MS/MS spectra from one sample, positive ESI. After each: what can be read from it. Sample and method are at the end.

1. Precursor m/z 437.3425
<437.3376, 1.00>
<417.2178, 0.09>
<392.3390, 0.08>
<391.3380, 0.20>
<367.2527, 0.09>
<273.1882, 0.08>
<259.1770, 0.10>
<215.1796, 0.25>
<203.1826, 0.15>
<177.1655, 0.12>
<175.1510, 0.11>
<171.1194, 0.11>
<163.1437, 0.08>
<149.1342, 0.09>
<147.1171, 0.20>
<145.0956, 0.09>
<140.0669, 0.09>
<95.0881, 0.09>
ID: Neutral losses: CH2O2 to 391.3380. Small ions: 163.1437 C7H19N2O2+, 147.1171 C11H15+. Formula: undetermined. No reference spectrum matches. RT = 7.6 min

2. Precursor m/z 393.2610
<393.2605, 1.00> [C21H38NaO5+ (precursor)]
<391.2410, 0.02>
<273.2615, 0.02>
<217.1908, 0.03>
<205.2007, 0.01>
<191.1790, 0.02> [C14H23+]
<189.1645, 0.02> [C14H21+]
<177.1638, 0.02> [C13H21+]
<163.1490, 0.01> [C12H19+]
<149.1332, 0.05> [C11H17+]
<137.1336, 0.02> [C10H17+]
<135.1185, 0.01>
<123.1171, 0.04> [C9H15+]
<122.0270, 0.10>
<121.1024, 0.02>
<109.1015, 0.05> [C8H13+]
<95.0863, 0.04> [C7H11+]
<81.0694, 0.03> [C6H9+]
ID: The ion is C21H38NaO5+. Another ion of the same compound would help confirm this. Estimated probability 0.95. RT = 7.6 min

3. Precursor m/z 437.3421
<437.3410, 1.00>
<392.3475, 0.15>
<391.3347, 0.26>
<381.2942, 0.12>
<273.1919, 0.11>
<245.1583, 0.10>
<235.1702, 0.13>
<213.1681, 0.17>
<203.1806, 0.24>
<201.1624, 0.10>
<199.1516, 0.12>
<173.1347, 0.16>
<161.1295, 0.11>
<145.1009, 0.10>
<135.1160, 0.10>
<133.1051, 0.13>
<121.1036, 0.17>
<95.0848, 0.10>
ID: Ion formula probably C30H45O2+. RT = 7.6 min

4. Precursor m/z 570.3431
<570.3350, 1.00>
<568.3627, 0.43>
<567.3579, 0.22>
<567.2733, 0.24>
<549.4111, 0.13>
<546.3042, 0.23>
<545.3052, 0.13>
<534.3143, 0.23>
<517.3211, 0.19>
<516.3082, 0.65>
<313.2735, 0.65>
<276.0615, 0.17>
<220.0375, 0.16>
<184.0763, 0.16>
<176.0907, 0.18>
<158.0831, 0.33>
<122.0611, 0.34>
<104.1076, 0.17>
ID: Small ions: 104.1076 C5H14NO+. Commonly read as 104.1076 (choline), though other structures fit. Formula: undetermined. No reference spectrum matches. RT = 7.6 min

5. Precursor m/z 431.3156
<431.3150, 1.00> [C27H43O4+ (precursor)]
<414.3080, 0.09>
<413.3083, 0.47>
<412.3079, 0.05>
<355.2687, 0.06>
<326.2712, 0.11>
<272.2088, 0.12>
<271.2060, 0.98> [C19H27O+ (loss of C8H16O3)]
<254.1997, 0.05>
<253.1960, 0.43> [C19H25+ (loss of C8H18O4)]
<225.1639, 0.08> [C17H21+]
<175.1136, 0.11>
<159.1178, 0.11> [C12H15+]
<157.1030, 0.12>
<147.1160, 0.07> [C11H15+]
<145.1022, 0.09> [C11H13+]
<133.0999, 0.06>
<119.0868, 0.06>
ID: The ion is C27H43O4+. This scan alone may not settle the call. Estimated probability 0.91. RT = 7.6 min

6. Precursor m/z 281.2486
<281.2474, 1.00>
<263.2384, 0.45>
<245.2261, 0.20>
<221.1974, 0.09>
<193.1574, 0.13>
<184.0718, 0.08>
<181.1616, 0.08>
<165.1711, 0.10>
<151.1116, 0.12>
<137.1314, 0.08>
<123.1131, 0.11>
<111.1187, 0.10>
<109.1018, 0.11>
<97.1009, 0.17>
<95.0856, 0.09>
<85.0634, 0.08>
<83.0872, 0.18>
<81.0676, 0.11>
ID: The ion is C18H33O2+. RT = 7.6 min

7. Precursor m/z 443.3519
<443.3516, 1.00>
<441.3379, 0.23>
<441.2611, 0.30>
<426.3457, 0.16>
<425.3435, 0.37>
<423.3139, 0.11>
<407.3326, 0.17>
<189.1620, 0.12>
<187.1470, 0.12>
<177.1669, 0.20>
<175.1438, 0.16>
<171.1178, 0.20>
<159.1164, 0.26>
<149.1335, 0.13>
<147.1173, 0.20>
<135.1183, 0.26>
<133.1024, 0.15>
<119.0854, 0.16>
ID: The ion is C29H47O3+. RT = 7.7 min

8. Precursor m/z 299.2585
<299.2591, 0.19> [C18H35O3+ (precursor)]
<282.2502, 0.22>
<281.2472, 1.00> [C18H33O2+ (loss of H2O)]
<264.2389, 0.15>
<263.2376, 0.89> [C18H31O+ (loss of 2 H2O)]
<245.2254, 0.49>
<193.1595, 0.17>
<165.1286, 0.17>
<149.1328, 0.16> [C11H17+ (loss of C7H18O3)]
<125.1317, 0.13> [C9H17+ (loss of C9H18O3)]
<123.1175, 0.18> [C9H15+ (loss of C9H20O3)]
<121.1006, 0.13> [C9H13+ (loss of C9H22O3)]
<111.1166, 0.25> [C8H15+ (loss of C10H20O3)]
<109.1016, 0.24> [C8H13+ (loss of C10H22O3)]
<97.1013, 0.46> [C7H13+]
<95.0852, 0.20> [C7H11+]
<83.0858, 0.41> [C6H11+]
<81.0697, 0.18> [C6H9+]
ID: The ion is C18H35O3+. Estimated probability 1.00. RT = 7.7 min

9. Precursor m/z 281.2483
<281.2470, 1.00> [C18H33O2+ (precursor)]
<264.2415, 0.09>
<263.2380, 0.36> [C18H31O+ (loss of H2O)]
<245.2270, 0.18> [C18H29+ (loss of 2 H2O)]
<175.1507, 0.07>
<163.1467, 0.09>
<149.1293, 0.10>
<147.1165, 0.07> [C11H15+ (loss of C7H18O2)]
<139.1131, 0.09>
<137.0962, 0.14> [C9H13O+ (loss of C9H20O)]
<135.1183, 0.06>
<133.1022, 0.08> [C10H13+ (loss of C8H20O2)]
<121.1005, 0.09> [C9H13+ (loss of C9H20O2)]
<111.1175, 0.23> [C8H15+ (loss of C10H18O2)]
<97.1015, 0.16> [C7H13+ (loss of C11H20O2)]
<95.0843, 0.12>
<83.0856, 0.23> [C6H11+ (loss of C12H22O2)]
<81.0696, 0.15> [C6H9+]
ID: Likely formula C18H32O2 ([M+H]+, ion C18H33O2+). Likely class: Fatty Acyls. Estimated probability 0.83. RT = 7.7 min

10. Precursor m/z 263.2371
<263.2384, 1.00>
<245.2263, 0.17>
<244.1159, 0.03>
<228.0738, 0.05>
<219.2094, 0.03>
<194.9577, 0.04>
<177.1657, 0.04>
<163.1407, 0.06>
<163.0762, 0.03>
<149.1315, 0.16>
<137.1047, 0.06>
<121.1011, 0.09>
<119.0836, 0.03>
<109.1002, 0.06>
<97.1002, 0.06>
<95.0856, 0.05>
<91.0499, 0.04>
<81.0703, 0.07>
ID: The ion is C18H31O+. RT = 7.7 min

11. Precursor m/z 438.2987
<438.2987, 1.00> [C21H45NO6P+ (precursor)]
<422.2870, 0.03>
<420.2924, 0.07>
<395.2517, 0.02>
<364.2621, 0.05> [C18H39NO4P+ (loss of C3H6O2)]
<337.2054, 0.03>
<285.3037, 0.03>
<284.2963, 0.07> [C18H38NO+ (loss of C3H7O5P)]
<267.2862, 0.08>
<266.2845, 0.43> [C18H36N+ (loss of C3H9O6P)]
<215.1789, 0.03> [C16H23+]
<201.1630, 0.02>
<163.1447, 0.02>
<155.0125, 0.04>
<140.0699, 0.03> [C7H10NO2+]
ID: Tentatively the lipid LPE O-16:1 (C21H44NO6P, [M+H]+). This scan alone may not settle the call. Estimated probability 0.54. RT = 7.7 min

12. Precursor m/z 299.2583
<299.2602, 0.18> [C18H35O3+ (precursor)]
<282.2508, 0.20>
<281.2479, 1.00> [C18H33O2+ (loss of H2O)]
<264.2400, 0.14>
<263.2368, 0.70> [C18H31O+ (loss of 2 H2O)]
<245.2262, 0.35> [C18H29+ (loss of 3 H2O)]
<193.1573, 0.13>
<181.1587, 0.12> [C12H21O+ (loss of C6H14O2)]
<179.1431, 0.16>
<149.1330, 0.15> [C11H17+ (loss of C7H18O3)]
<125.1326, 0.17> [C9H17+ (loss of C9H18O3)]
<123.1165, 0.13> [C9H15+ (loss of C9H20O3)]
<111.1166, 0.28> [C8H15+ (loss of C10H20O3)]
<109.1012, 0.14> [C8H13+ (loss of C10H22O3)]
<97.1011, 0.53> [C7H13+]
<95.0851, 0.21> [C7H11+]
<83.0849, 0.29> [C6H11+]
<81.0693, 0.15> [C6H9+]
ID: The ion is C18H35O3+. Estimated probability 1.00. RT = 7.7 min

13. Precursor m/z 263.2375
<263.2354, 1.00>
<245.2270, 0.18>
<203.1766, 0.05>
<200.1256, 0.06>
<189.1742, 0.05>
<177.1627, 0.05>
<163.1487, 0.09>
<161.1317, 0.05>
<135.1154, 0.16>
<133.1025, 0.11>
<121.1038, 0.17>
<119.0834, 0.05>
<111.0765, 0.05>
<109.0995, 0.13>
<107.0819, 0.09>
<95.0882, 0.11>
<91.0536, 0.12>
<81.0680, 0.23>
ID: Neutral losses: H2O to 245.2270. Small ions: 163.1487 C12H19+. Formula: undetermined. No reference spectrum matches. RT = 7.7 min

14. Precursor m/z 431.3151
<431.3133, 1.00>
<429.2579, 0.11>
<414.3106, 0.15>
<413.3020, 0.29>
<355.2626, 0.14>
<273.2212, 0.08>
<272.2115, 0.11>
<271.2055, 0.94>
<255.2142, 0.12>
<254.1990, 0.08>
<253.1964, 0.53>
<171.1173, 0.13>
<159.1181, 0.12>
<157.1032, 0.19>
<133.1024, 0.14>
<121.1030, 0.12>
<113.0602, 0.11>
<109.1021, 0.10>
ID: Small ions: 171.1173 C13H15+, 113.0602 C6H9O2+. Formula: undetermined. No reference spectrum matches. RT = 7.7 min

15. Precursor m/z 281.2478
<281.2474, 1.00> [C18H33O2+ (precursor)]
<264.2419, 0.08>
<263.2375, 0.37> [C18H31O+ (loss of H2O)]
<245.2292, 0.19>
<221.2259, 0.09> [C16H29+ (loss of C2H4O2)]
<193.1565, 0.09>
<179.1426, 0.07> [C12H19O+ (loss of C6H14O)]
<163.1470, 0.07>
<161.1295, 0.06>
<139.1135, 0.07>
<123.1157, 0.07>
<119.0867, 0.08> [C9H11+ (loss of C9H22O2)]
<111.1170, 0.12> [C8H15+ (loss of C10H18O2)]
<109.1013, 0.18> [C8H13+ (loss of C10H20O2)]
<97.1008, 0.18> [C7H13+ (loss of C11H20O2)]
<95.0868, 0.08>
<83.0860, 0.18> [C6H11+ (loss of C12H22O2)]
<81.0696, 0.12> [C6H9+]
ID: Likely formula C18H32O2 ([M+H]+, ion C18H33O2+). Likely class: Fatty Acyls. Estimated probability 0.83. RT = 7.7 min

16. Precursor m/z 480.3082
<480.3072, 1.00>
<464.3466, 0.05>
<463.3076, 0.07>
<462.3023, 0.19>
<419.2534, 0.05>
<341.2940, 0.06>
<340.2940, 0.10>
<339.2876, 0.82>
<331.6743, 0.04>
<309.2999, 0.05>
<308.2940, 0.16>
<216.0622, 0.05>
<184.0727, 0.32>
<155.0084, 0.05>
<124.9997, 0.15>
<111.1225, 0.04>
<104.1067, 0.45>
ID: The ion is C23H47NO7P+. This scan alone may not settle the call. RT = 7.7 min

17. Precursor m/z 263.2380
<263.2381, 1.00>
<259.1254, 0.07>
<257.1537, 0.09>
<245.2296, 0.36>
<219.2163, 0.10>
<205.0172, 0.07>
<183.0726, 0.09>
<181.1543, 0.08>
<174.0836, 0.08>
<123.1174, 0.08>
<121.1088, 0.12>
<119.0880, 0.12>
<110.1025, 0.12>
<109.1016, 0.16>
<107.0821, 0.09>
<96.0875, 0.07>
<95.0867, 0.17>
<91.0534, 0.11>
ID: The ion is C18H31O+. This scan alone may not settle the call. RT = 7.7 min

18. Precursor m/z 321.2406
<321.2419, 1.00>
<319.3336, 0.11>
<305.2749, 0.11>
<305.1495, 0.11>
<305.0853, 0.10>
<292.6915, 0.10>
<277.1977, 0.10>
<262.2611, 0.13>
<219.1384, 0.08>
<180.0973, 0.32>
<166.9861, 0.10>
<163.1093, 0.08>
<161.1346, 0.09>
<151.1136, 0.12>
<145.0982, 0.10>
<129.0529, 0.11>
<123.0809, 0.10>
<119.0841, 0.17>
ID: Ion formula probably C20H33O3+. This scan alone may not settle the call. RT = 7.7 min

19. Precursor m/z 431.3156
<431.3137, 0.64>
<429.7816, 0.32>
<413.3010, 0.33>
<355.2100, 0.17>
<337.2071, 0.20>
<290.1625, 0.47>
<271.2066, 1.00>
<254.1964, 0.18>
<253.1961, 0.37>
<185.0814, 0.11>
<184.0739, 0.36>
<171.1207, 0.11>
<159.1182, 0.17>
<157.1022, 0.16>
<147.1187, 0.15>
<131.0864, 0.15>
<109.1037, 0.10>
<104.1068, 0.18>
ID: Small ions: 157.1022 C12H13+, 131.0864 C10H11+, 104.1068 C5H14NO+. Commonly read as 104.1068 (choline), though other structures fit. Formula: undetermined. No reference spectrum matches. RT = 7.7 min

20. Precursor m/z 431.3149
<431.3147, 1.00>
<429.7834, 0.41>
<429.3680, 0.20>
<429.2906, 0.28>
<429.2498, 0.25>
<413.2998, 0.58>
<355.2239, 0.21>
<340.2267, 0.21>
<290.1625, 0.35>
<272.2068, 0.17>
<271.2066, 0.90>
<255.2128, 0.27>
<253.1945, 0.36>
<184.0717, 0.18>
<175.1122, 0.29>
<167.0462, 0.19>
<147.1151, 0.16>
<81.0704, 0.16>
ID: The ion is C27H43O4+. RT = 7.8 min

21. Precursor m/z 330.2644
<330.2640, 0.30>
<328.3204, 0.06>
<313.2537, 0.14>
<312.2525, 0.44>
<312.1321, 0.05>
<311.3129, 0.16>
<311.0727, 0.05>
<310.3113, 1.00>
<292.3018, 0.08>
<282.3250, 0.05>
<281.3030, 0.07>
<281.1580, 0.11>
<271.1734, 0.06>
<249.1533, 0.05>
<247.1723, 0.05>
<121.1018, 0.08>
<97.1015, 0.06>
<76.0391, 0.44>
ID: The ion is C18H36NO4+. Some main peaks are unassigned, so the spectrum may be mixed. RT = 7.8 min

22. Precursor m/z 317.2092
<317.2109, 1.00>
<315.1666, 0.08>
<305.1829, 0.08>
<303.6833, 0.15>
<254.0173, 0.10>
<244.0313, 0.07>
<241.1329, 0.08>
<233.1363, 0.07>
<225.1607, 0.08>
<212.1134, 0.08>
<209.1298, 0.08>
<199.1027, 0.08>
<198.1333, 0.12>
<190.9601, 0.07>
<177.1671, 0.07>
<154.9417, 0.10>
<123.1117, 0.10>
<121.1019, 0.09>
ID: The ion is C18H30NaO3+. Another ion of the same compound would help confirm this. RT = 7.8 min

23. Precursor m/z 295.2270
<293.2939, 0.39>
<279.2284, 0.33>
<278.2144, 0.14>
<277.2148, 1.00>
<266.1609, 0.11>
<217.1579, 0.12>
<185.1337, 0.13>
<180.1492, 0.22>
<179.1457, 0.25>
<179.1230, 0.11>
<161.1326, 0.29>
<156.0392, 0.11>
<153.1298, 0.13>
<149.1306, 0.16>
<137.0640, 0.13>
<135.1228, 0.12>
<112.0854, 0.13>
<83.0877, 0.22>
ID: Ion formula probably C18H31O3+. Some main peaks are unassigned, so the spectrum may be mixed. RT = 7.8 min

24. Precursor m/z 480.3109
<478.3449, 0.13>
<478.3086, 0.12>
<462.2955, 0.24>
<340.2932, 0.40>
<339.2900, 1.00> [C21H39O3+ (loss of C2H8NO4P)]
<339.2342, 0.11>
<313.2754, 0.23> [C19H37O3+ (loss of C4H10NO4P)]
<309.2973, 0.11>
<308.2921, 0.17>
<240.0954, 0.16>
<216.0644, 0.13> [C5H15NO6P+]
<213.0891, 0.11> [C7H18O5P+]
<198.0516, 0.13>
<184.0732, 0.99> [C5H15NO4P+]
<155.0113, 0.12> [C3H8O5P+]
<140.0678, 0.19>
<124.9979, 0.11>
<104.1067, 0.72> [C5H14NO+]
ID: The ion is C23H47NO7P+. Likely class: Glycerophospholipids. This scan alone may not settle the call. Estimated probability 0.96. RT = 7.8 min

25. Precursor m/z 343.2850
<343.2863, 0.24> [C20H39O4+ (precursor)]
<325.2798, 0.20>
<309.2791, 0.12>
<297.2406, 0.32>
<279.2332, 1.00> [C18H31O2+ (loss of C2H8O2)]
<261.2228, 0.52> [C18H29O+ (loss of C2H10O3)]
<243.2118, 0.24> [C18H27+ (loss of C2H12O4)]
<185.1535, 0.15> [C11H21O2+ (loss of C9H18O2)]
<155.1095, 0.13>
<145.0984, 0.13>
<139.1109, 0.14>
<135.1163, 0.17> [C10H15+]
<123.1164, 0.30> [C9H15+]
<121.1015, 0.13> [C9H13+]
<109.0993, 0.23>
<95.0852, 0.44> [C7H11+]
<93.0684, 0.16>
<81.0710, 0.15>
ID: Likely formula C20H38O4 ([M+H]+, ion C20H39O4+). Likely class: Fatty Acyls. Estimated probability 0.80. RT = 7.8 min

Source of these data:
Organism: Mus musculus
Instrument: maXis
Study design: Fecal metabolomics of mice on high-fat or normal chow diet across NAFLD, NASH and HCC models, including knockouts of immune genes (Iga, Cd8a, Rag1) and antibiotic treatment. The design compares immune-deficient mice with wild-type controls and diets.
Antibiotics: none
Material: feces
Treatment: normal chow diet
Strain: FVB
Extract: ethanol-water (9:1)
Method: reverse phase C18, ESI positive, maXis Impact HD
Health: FVB none
Time: 5 months
Dataset: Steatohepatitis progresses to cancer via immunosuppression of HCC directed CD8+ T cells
